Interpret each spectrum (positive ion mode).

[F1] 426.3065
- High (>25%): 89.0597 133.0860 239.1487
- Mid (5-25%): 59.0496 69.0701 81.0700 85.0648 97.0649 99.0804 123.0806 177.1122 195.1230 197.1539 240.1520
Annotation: Fragments with one fitting formula: 133.0860 C6H13O3+, 123.0806 C8H11O+, 99.0804 C6H11O+, 97.0649 C6H9O+, 89.0597 C4H9O2+, 85.0648 C5H9O+, 81.0700 C6H9+, 69.0701 C5H9+, 59.0496 C3H7O+. Often a marker: 133.0860 (polyethylene glycol unit), 89.0597 (polyethylene glycol unit); isomers are possible. Tentative formulas, best first: C20H44NO8+ 0.33. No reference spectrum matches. Elutes at 3.7 min.

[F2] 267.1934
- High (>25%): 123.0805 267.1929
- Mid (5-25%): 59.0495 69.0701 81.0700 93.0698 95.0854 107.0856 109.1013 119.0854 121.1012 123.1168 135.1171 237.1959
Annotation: Ion formula probably C14H28NaO3+. Elutes at 3.4 min.
Assigned peaks: 59.0495 C3H7O+ | 69.0701 C5H9+ | 81.0700 C6H9+ | 93.0698 C7H9+ | 95.0854 C7H11+ | 107.0856 C8H11+ | 109.1013 C8H13+ | 119.0854 C9H11+ | 123.0805 C8H11O+ | 135.1171 C10H15+ | 267.1929 C14H28NaO3+ precursor

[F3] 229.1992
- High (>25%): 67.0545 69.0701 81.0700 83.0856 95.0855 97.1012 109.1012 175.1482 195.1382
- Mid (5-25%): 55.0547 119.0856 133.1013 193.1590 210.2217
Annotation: Fragments with one fitting formula: 97.1012 C7H13+, 83.0856 C6H11+, 69.0701 C5H9+, 55.0547 C4H7+. No formula scored well. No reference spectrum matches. Elutes at 3.6 min.

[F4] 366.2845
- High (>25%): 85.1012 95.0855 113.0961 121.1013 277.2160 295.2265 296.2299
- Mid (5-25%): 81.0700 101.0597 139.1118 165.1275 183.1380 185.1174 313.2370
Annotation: Ion formula probably C18H40NO6+. Elutes at 3.6 min.
Candidates for C18H36O6 [M+NH4]+, with the chance of each: 9,10,12,13-Tetrahydroxyoctadecanoic acid, CCCCCC(O)C(O)CC(O)C(O)CCCCCCCC(=O)O, p=0.37 | not listed, p=0.63
Assigned peaks: 81.0700 C6H9+ | 85.1012 C6H13+ | 95.0855 C7H11+ | 101.0597 C5H9O2+ | 113.0961 C7H13O+ | 139.1118 C9H15O+ | 165.1275 C11H17O+ | 183.1380 C11H19O2+ | 185.1174 C10H17O3+ | 277.2160 C18H29O2+ | 295.2265 C18H31O3+ | 313.2370 C18H33O4+

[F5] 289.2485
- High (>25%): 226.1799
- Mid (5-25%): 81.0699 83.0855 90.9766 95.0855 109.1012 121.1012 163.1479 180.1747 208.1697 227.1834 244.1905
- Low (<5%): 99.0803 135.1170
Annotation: Tentatively Gly-C13:0, CCCCCCCCCCCCC(=O)NCC(=O)O or a related isomer (C15H29NO3, [M+NH4]+). Elutes at 3.7 min.
Assigned peaks: 81.0699 C6H9+ | 83.0855 C6H11+ | 95.0855 C7H11+ | 99.0803 C6H11O+ | 109.1012 C8H13+ | 135.1170 C10H15+ | 163.1479 C12H19+ | 180.1747 C12H22N+ | 208.1697 C13H22NO+ | 226.1799 C13H24NO2+ | 244.1905 C13H26NO3+

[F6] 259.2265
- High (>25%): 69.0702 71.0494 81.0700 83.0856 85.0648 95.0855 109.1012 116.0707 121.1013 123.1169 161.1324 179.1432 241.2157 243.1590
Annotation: C15H31O3+; most likely C15H30O3 as [M+H]+. No structure assigned. Elutes at 3.7 min.
Assigned peaks: 69.0702 C5H9+ | 71.0494 C4H7O+ | 81.0700 C6H9+ | 83.0856 C6H11+ | 85.0648 C5H9O+ | 95.0855 C7H11+ | 109.1012 C8H13+ | 161.1324 C12H17+ | 179.1432 C12H19O+ | 241.2157 C15H29O2+

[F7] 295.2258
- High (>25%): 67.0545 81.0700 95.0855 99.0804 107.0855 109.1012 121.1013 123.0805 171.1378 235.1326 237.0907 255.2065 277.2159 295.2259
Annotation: C18H31O3+; most likely C18H30O3 as [M+H]+. No structure assigned. Elutes at 3.5 min.
Assigned peaks: 67.0545 C5H7+ | 81.0700 C6H9+ | 95.0855 C7H11+ | 99.0804 C6H11O+ | 107.0855 C8H11+ | 109.1012 C8H13+ | 123.0805 C8H11O+ | 171.1378 C10H19O2+ | 277.2159 C18H29O2+ | 295.2259 C18H31O3+ precursor

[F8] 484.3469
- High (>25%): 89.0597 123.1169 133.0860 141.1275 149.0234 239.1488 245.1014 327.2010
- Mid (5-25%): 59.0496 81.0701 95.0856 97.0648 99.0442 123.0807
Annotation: Tentative formulas, best first: C23H50NO9+ 0.55. Top candidate: [M+NH4]+ of C23H46O9. Assuming C23H50NO9+: fragments: 327.2010 C14H31O8+, 245.1014 C11H17O6+, 239.1488 C10H23O6+, 149.0234 C8H5O3+, 141.1275 C9H17O+, 133.0860 C6H13O3+, 123.0807 C8H11O+, 99.0442 C5H7O2+, 97.0648 C6H9O+, 95.0856 C7H11+, 89.0597 C4H9O2+, 81.0701 C6H9+, 59.0496 C3H7O+. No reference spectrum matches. Elutes at 3.6 min.

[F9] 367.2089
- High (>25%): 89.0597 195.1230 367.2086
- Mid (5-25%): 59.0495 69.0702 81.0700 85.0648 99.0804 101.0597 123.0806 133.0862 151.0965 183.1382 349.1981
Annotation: C18H32NaO6+; most likely C18H32O6 as [M+Na]+. No structure assigned. Elutes at 3.4 min.
Assigned peaks: 59.0495 C3H7O+ | 69.0702 C5H9+ | 81.0700 C6H9+ | 85.0648 C5H9O+ | 89.0597 C4H9O2+ | 99.0804 C6H11O+ | 101.0597 C5H9O2+ | 123.0806 C8H11O+ | 133.0862 C6H13O3+ | 151.0965 C6H15O4+ | 183.1382 C11H19O2+ | 195.1230 C8H19O5+ | 349.1981 C18H30NaO5+ | 367.2086 C18H32NaO6+ precursor

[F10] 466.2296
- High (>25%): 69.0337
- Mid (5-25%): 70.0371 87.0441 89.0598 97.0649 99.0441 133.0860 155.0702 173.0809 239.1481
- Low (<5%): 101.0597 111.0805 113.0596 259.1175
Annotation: Tentatively CC(O)CC(=O)OC(C)CC(=O)OC(C)CC(=O)OC(C)CC(=O)OC(C)CC(=O)O (C20H32O11, [M+NH4]+). Class: Carboxylic acids and derivatives. Elutes at 3.7 min.
Candidates for C20H32O11 [M+NH4]+, with the chance of each: CC(O)CC(=O)OC(C)CC(=O)OC(C)CC(=O)OC(C)CC(=O)OC(C)CC(=O)O, p=0.63 | not listed, p=0.37
Assigned peaks: 69.0337 C4H5O+ | 87.0441 C4H7O2+ | 89.0598 C4H9O2+ | 97.0649 C6H9O+ | 99.0441 C5H7O2+ | 101.0597 C5H9O2+ | 111.0805 C7H11O+ | 113.0596 C6H9O2+ | 133.0860 C6H13O3+ | 155.0702 C8H11O3+ | 173.0809 C8H13O4+ | 239.1481 C10H23O6+ | 259.1175 C12H19O6+

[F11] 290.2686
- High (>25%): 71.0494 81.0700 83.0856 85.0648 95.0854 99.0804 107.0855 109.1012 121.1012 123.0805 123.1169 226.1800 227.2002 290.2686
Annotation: Fragments with one fitting formula: 85.0648 C5H9O+, 83.0856 C6H11+, 81.0700 C6H9+, 71.0494 C4H7O+. No formula scored well. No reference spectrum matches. Elutes at 3.4 min.

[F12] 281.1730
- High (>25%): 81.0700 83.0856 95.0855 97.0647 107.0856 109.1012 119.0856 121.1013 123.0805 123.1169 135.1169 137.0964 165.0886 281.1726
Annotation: Fragments with one fitting formula: 135.1169 C10H15+, 123.0805 C8H11O+, 119.0856 C9H11+, 109.1012 C8H13+, 107.0856 C8H11+, 97.0647 C6H9O+, 95.0855 C7H11+, 83.0856 C6H11+, 81.0700 C6H9+. No formula scored well. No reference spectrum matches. Elutes at 3.7 min.

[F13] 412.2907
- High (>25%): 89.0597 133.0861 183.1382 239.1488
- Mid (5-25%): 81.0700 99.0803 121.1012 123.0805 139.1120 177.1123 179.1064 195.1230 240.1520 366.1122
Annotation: Ion formula probably C19H42NO8+. The call may need more than this one scan. Elutes at 3.5 min.
Assigned peaks: 81.0700 C6H9+ | 89.0597 C4H9O2+ | 99.0803 C6H11O+ | 123.0805 C8H11O+ | 133.0861 C6H13O3+ | 139.1120 C9H15O+ | 177.1123 C8H17O4+ | 179.1064 C11H15O2+ | 183.1382 C11H19O2+ | 195.1230 C8H19O5+ | 239.1488 C10H23O6+

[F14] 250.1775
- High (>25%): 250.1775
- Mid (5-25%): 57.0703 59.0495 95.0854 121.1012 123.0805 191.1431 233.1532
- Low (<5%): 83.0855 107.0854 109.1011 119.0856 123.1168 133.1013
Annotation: Fragments with one fitting formula: 109.1011 C8H13+, 95.0854 C7H11+, 83.0855 C6H11+, 59.0495 C3H7O+, 57.0703 C4H9+. Tentative formulas, best first: C13H25NNaO2+ 0.08. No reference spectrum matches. Elutes at 3.6 min.

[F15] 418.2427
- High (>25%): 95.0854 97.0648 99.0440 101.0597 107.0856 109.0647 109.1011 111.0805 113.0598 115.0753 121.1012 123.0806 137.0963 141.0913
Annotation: Ion formula probably C20H36NO8+. Elutes at 3.6 min.
Assigned peaks: 95.0854 C7H11+ | 97.0648 C6H9O+ | 99.0440 C5H7O2+ | 101.0597 C5H9O2+ | 107.0856 C8H11+ | 109.0647 C7H9O+ | 109.1011 C8H13+ | 111.0805 C7H11O+ | 113.0598 C6H9O2+ | 115.0753 C6H11O2+ | 123.0806 C8H11O+ | 137.0963 C9H13O+ | 141.0913 C8H13O2+

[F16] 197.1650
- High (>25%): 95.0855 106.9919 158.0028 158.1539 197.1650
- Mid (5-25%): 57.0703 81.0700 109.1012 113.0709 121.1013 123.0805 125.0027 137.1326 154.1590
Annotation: Mass differences fit HNCO to 154.1590. Fragments with one fitting formula: 154.1590 C10H20N+, 137.1326 C10H17+, 123.0805 C8H11O+, 113.0709 C5H9N2O+, 109.1012 C8H13+, 95.0855 C7H11+, 81.0700 C6H9+, 57.0703 C4H9+. No formula scored well. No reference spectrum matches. Elutes at 3.5 min.

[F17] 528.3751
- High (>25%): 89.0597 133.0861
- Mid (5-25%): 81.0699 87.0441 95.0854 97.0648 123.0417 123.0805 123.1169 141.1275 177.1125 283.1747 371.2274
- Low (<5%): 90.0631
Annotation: Fragments with one fitting formula: 141.1275 C9H17O+, 133.0861 C6H13O3+, 123.0805 C8H11O+, 97.0648 C6H9O+, 95.0854 C7H11+, 89.0597 C4H9O2+, 87.0441 C4H7O2+, 81.0699 C6H9+. Often a marker: 133.0861 (polyethylene glycol unit), 89.0597 (polyethylene glycol unit); isomers are possible. Tentative formulas, best first: C25H54NO10+ 0.12. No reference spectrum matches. Elutes at 3.7 min.

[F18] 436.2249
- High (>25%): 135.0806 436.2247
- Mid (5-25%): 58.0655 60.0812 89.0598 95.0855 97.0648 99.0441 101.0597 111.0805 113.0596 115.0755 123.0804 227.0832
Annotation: Fragments with one fitting formula: 135.0806 C9H11O+, 123.0804 C8H11O+, 115.0755 C6H11O2+, 113.0596 C6H9O2+, 111.0805 C7H11O+, 101.0597 C5H9O2+, 99.0441 C5H7O2+, 97.0648 C6H9O+, 95.0855 C7H11+, 89.0598 C4H9O2+, 60.0812 C3H10N+, 58.0655 C3H8N+. Often a marker: 89.0598 (polyethylene glycol unit); isomers are possible. No formula scored well. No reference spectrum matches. Elutes at 3.8 min.

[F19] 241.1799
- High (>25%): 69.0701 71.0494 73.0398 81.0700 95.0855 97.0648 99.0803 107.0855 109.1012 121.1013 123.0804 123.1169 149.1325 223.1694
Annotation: Mass differences fit H2O to 223.1694. Fragments with one fitting formula: 149.1325 C11H17+, 123.0804 C8H11O+, 109.1012 C8H13+, 107.0855 C8H11+, 99.0803 C6H11O+, 97.0648 C6H9O+, 95.0855 C7H11+, 81.0700 C6H9+, 71.0494 C4H7O+, 69.0701 C5H9+. No formula scored well. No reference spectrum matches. Elutes at 3.7 min.

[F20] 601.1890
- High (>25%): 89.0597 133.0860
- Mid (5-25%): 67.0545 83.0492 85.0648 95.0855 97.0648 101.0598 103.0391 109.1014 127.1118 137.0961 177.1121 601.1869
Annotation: Ion formula probably C28H34NaO13+. Elutes at 3.8 min.
Assigned peaks: 67.0545 C5H7+ | 83.0492 C5H7O+ | 85.0648 C5H9O+ | 89.0597 C4H9O2+ | 95.0855 C7H11+ | 97.0648 C6H9O+ | 101.0598 C5H9O2+ | 103.0391 C4H7O3+ | 109.1014 C8H13+ | 127.1118 C8H15O+ | 133.0860 C6H13O3+ | 137.0961 C9H13O+ | 177.1121 C8H17O4+ | 601.1869 C28H34NaO13+ precursor

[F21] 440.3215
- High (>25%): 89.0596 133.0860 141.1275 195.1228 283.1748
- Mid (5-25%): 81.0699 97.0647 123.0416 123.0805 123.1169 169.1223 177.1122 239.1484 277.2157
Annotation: C21H46NO8+; most likely C21H42O8 as [M+NH4]+. No structure assigned. Elutes at 3.5 min.
Assigned peaks: 81.0699 C6H9+ | 89.0596 C4H9O2+ | 97.0647 C6H9O+ | 123.0805 C8H11O+ | 133.0860 C6H13O3+ | 141.1275 C9H17O+ | 169.1223 C10H17O2+ | 177.1122 C8H17O4+ | 195.1228 C8H19O5+ | 239.1484 C10H23O6+ | 277.2157 C18H29O2+ | 283.1748 C12H27O7+

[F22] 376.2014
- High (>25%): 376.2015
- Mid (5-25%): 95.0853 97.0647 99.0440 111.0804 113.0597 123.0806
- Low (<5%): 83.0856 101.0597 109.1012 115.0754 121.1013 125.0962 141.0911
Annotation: Tentative formulas, best first: C23H26N3O2+ 0.78. Top candidate: [M+H]+ of C23H25N3O2. Assuming C23H26N3O2+: fragment formulas: 141.0911 C8H13O2+, 125.0962 C8H13O+, 123.0806 C8H11O+, 115.0754 C6H11O2+, 113.0597 C6H9O2+, 111.0804 C7H11O+, 109.1012 C8H13+, 101.0597 C5H9O2+, 99.0440 C5H7O2+, 97.0647 C6H9O+, 95.0853 C7H11+, 83.0856 C6H11+. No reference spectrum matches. Elutes at 3.7 min.

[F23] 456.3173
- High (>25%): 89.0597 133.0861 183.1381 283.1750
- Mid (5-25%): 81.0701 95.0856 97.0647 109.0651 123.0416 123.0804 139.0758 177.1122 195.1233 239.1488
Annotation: Fragments with one fitting formula: 139.0758 C8H11O2+, 133.0861 C6H13O3+, 123.0804 C8H11O+, 109.0651 C7H9O+, 97.0647 C6H9O+, 95.0856 C7H11+, 89.0597 C4H9O2+, 81.0701 C6H9+. Often a marker: 133.0861 (polyethylene glycol unit), 89.0597 (polyethylene glycol unit); isomers are possible. Tentative formulas, best first: C21H46NO9+ 0.10. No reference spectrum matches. Elutes at 3.5 min.

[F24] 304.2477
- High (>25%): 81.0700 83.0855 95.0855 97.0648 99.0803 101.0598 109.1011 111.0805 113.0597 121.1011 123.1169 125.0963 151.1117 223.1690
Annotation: Tentative formulas, best first: C16H34NO4+ 0.90. Assuming C16H34NO4+: fragments: 223.1690 C14H23O2+, 151.1117 C10H15O+, 125.0963 C8H13O+, 113.0597 C6H9O2+, 111.0805 C7H11O+, 109.1011 C8H13+, 101.0598 C5H9O2+, 99.0803 C6H11O+, 97.0648 C6H9O+, 95.0855 C7H11+, 83.0855 C6H11+, 81.0700 C6H9+. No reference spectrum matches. Elutes at 3.6 min.

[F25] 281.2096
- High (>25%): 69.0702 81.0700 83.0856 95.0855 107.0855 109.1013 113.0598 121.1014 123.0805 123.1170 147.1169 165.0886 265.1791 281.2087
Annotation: C15H30NaO3+; most likely C15H30O3 as [M+Na]+. No structure assigned. Another ion of the same compound would help confirm this. Elutes at 3.7 min.
Assigned peaks: 69.0702 C5H9+ | 81.0700 C6H9+ | 83.0856 C6H11+ | 95.0855 C7H11+ | 107.0855 C8H11+ | 109.1013 C8H13+ | 113.0598 C6H9O2+ | 123.0805 C8H11O+ | 147.1169 C11H15+ | 165.0886 C8H14NaO2+ | 281.2087 C15H30NaO3+ precursor

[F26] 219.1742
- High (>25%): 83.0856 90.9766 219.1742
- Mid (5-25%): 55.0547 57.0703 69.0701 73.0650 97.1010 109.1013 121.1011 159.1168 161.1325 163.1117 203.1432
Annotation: The ion is C15H23O+. Elutes at 3.4 min.
Assigned peaks: 55.0547 C4H7+ | 57.0703 C4H9+ | 69.0701 C5H9+ | 73.0650 C4H9O+ | 83.0856 C6H11+ | 97.1010 C7H13+ | 109.1013 C8H13+ | 159.1168 C12H15+ | 161.1325 C12H17+ | 163.1117 C11H15O+ | 203.1432 C14H19O+ | 219.1742 C15H23O+ precursor

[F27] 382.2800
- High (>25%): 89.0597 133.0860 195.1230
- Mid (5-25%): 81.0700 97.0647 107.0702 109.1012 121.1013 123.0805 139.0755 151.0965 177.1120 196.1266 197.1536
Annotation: C18H40NO7+; most likely C18H36O7 as [M+NH4]+. No structure assigned. Elutes at 3.7 min.
Assigned peaks: 81.0700 C6H9+ | 89.0597 C4H9O2+ | 97.0647 C6H9O+ | 107.0702 C4H11O3+ | 109.1012 C8H13+ | 123.0805 C8H11O+ | 133.0860 C6H13O3+ | 139.0755 C8H11O2+ | 151.0965 C6H15O4+ | 177.1120 C8H17O4+ | 195.1230 C8H19O5+ | 197.1536 C12H21O2+

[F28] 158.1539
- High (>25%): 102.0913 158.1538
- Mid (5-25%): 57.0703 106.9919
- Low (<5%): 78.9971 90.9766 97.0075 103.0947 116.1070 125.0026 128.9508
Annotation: Ion formula probably C9H20NO+. The call may need more than this one scan. Elutes at 3.4 min.
Assigned peaks: 57.0703 C4H9+ | 102.0913 C5H12NO+ | 158.1538 C9H20NO+ precursor

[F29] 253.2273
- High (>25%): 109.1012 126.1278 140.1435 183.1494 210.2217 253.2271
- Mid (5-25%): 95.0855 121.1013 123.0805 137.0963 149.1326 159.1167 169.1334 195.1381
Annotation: Ion formula probably C15H29N2O+. The call may need more than this one scan. Elutes at 3.7 min.
Assigned peaks: 95.0855 C7H11+ | 109.1012 C8H13+ | 123.0805 C8H11O+ | 126.1278 C8H16N+ | 137.0963 C9H13O+ | 140.1435 C9H18N+ | 149.1326 C11H17+ | 169.1334 C9H17N2O+ | 183.1494 C10H19N2O+ | 210.2217 C14H28N+ | 253.2271 C15H29N2O+ precursor

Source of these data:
Instrument: Q Exactive
Run type: blank
Data set: Mice GI lumen contents
Accession: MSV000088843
